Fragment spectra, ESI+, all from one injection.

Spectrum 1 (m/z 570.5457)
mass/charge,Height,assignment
93.070,3,C7H9+
95.085,22,C7H11+
97.101,6,C7H13+
109.101,15,C8H13+
111.117,4,C8H15+
121.101,10,C9H13+
123.117,8,C9H15+
135.117,11,C10H15+
137.133,3,C10H17+
149.133,6,C11H17+
225.221,15,C15H29O+
254.286,7,
272.297,15,
570.548,100,C35H72NO4+ precursor
Annotation?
Best ion formula, uncertain: C35H72NO4+. A better scan would help confirm this. RT 22.6 min.

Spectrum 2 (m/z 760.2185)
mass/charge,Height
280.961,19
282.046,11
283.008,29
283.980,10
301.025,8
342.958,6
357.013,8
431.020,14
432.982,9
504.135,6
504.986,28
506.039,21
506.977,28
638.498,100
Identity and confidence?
Reads as siloxane background ion. A better scan would help confirm this. RT 22.8 min.

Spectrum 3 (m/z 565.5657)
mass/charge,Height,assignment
281.296,22,C18H37N2+
282.280,95,C18H36NO+
299.306,35,C18H39N2O+
309.327,21,C20H41N2+
310.311,100,C20H40NO+
327.337,34,C20H43N2O+
What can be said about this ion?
Likely N-[2-(hexadecanoylamino)ethyl]octadecanamide, CCCCCCCCCCCCCCCCCC(=O)NCCNC(=O)CCCCCCCCCCCCCCC or a close isomer (C36H72N2O2, [M+H]+). Likely class: Fatty Acyls. RT 22.8 min.
Ranked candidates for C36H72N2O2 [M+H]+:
- N-[2-(hexadecanoylamino)ethyl]octadecanamide, CCCCCCCCCCCCCCCCCC(=O)NCCNC(=O)CCCCCCCCCCCCCCC (0.73)
- other (0.27)

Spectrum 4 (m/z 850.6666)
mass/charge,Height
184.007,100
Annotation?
Best ion formula, uncertain: C50H93NO7P+. A better scan would help confirm this. RT 22.8 min.

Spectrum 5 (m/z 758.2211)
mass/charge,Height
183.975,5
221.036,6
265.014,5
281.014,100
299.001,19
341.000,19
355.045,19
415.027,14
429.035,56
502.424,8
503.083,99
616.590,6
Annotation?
Reads as siloxane background ion. A better scan would help confirm this. RT 22.9 min.

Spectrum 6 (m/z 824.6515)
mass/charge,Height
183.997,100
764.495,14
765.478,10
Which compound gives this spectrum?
Best ion formula, uncertain: C48H91NO7P+. Much of the strong signal is not assigned to this ion. RT 22.9 min.

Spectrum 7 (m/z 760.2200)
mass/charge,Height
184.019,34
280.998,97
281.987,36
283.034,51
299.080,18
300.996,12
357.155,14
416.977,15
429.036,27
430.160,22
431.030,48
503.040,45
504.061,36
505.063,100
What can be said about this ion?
Reads as siloxane background ion. A better scan would help confirm this. RT 22.9 min.

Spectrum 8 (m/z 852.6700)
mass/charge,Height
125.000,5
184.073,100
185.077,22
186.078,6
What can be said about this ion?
Probably PC O-42:5, C50H92NO7P, as [M+H]+. The selected precursor is its M+2 isotope peak. RT 22.9 min.

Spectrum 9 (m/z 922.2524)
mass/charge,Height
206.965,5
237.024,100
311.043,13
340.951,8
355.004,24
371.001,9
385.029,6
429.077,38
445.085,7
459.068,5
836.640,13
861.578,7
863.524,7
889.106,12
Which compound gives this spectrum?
Reads as siloxane background ion. A better scan would help confirm this. RT 23.0 min.

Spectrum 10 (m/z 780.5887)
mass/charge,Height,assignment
361.189,25,
420.241,100,C24H37O4P+•
762.483,12,
Identity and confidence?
A weak lead: PE 40:3, C45H84NO8P, [M+H-H2O]+. A better scan would help confirm this. RT 23.0 min.

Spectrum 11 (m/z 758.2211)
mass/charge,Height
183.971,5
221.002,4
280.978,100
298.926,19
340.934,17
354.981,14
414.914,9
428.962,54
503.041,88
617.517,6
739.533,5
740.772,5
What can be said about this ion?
Reads as siloxane background ion. A better scan would help confirm this. RT 23.1 min.

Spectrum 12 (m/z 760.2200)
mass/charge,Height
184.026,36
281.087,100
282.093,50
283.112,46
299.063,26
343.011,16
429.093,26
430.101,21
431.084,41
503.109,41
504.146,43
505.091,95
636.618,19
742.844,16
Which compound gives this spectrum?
Reads as siloxane background ion. A better scan would help confirm this. RT 23.1 min.

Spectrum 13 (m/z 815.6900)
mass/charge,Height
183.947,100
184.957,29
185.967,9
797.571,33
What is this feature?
Best ion formula, uncertain: C47H94N2O6P+. The selected precursor is its M+2 isotope peak. RT 23.1 min.

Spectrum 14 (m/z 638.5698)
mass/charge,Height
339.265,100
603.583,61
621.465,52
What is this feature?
Ion formula C39H76NO5+; adduct and structure open. A better scan would help confirm this. Much of the strong signal is not assigned to this ion. RT 23.3 min.

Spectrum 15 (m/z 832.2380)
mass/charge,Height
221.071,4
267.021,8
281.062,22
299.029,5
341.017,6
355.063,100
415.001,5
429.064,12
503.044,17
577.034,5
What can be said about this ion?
Reads as siloxane background ion. A better scan would help confirm this. RT 23.4 min.

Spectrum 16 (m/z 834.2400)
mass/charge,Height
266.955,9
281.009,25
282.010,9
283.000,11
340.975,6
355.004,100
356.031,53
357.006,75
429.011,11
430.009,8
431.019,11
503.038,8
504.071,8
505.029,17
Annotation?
Reads as siloxane background ion. A better scan would help confirm this. RT 23.4 min.

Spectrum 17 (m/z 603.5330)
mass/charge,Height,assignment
95.085,36,C7H11+
97.101,16,C7H13+
109.101,25,C8H13+
121.101,18,C9H13+
123.117,13,C9H15+
135.117,18,C10H15+
149.132,10,C11H17+
236.237,26,
237.241,8,
247.242,8,C18H31+
263.237,12,C18H31O+
264.268,8,
265.253,15,C18H33O+
603.534,100,C39H71O4+ precursor
Best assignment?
C39H71O4+; most likely C39H72O5 as [M+H-H2O]+. No structure assigned. Likely class: Glycerolipids. RT 23.5 min.

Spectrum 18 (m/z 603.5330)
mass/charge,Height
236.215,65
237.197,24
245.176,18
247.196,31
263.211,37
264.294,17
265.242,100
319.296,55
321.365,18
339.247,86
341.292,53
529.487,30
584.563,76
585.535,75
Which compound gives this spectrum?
Best ion formula, uncertain: C39H71O4+. Much of the strong signal is not assigned to this ion. RT 23.5 min.

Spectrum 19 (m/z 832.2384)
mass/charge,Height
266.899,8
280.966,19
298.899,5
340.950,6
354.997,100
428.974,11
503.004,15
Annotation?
Reads as siloxane background ion. A better scan would help confirm this. RT 23.5 min.

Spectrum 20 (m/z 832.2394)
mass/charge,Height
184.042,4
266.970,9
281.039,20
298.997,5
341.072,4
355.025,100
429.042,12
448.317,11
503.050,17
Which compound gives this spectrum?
Reads as siloxane background ion. A better scan would help confirm this. RT 23.7 min.

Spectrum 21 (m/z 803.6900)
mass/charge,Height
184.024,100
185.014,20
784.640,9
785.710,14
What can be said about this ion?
Best ion formula, uncertain: C46H94N2O6P+. The selected precursor is its M+2 isotope peak. RT 23.9 min.

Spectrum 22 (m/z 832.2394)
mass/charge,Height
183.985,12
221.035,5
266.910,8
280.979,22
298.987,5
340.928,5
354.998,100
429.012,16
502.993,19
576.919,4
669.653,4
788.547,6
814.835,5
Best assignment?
Reads as siloxane background ion. A better scan would help confirm this. RT 23.9 min.

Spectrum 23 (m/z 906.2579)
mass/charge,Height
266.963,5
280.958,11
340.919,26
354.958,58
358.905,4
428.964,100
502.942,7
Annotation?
Reads as siloxane background ion. A better scan would help confirm this. RT 24.0 min.

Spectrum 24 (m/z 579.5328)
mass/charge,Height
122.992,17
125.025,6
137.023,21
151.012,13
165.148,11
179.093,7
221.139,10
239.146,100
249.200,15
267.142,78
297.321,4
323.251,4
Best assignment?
Ion formula C37H71O4+; adduct and structure open. A better scan would help confirm this. Much of the strong signal is not assigned to this ion. RT 24.1 min.

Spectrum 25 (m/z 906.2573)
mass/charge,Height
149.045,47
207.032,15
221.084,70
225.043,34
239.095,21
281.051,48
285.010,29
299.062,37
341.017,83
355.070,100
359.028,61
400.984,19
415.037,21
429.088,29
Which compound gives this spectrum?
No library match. No formula scored well. By mass alone: 149.045 C5H9O5+. RT 24.1 min.

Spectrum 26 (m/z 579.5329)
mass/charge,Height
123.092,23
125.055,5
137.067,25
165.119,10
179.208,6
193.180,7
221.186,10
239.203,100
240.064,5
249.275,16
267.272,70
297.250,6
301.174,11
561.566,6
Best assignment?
Ion formula C37H71O4+; adduct and structure open. A better scan would help confirm this. Much of the strong signal is not assigned to this ion. RT 24.2 min.

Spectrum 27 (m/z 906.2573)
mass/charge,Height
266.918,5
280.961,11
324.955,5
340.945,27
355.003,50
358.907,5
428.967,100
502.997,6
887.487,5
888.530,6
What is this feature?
Reads as siloxane background ion. A better scan would help confirm this. RT 24.3 min.

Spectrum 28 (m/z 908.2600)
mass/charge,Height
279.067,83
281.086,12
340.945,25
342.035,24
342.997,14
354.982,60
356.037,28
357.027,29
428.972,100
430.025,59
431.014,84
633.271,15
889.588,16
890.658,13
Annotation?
Reads as siloxane background ion. A better scan would help confirm this. RT 24.3 min.

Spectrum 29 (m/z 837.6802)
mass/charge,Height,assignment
146.982,10,C2H5NaO4P+
654.616,100,
778.609,46,C44H86NNaO6P+ (loss of C3H9N)
837.684,4,C47H95N2NaO6P+ precursor
Which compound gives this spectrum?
Probably SM 42:1;O2, C47H95N2O6P, as [M+Na]+. RT 24.3 min.

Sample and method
Instrument: LTQ Velos ETD
Sample metadata: run type: pooled QC; method: LC-MS/MS lipidomics positive mode
Title: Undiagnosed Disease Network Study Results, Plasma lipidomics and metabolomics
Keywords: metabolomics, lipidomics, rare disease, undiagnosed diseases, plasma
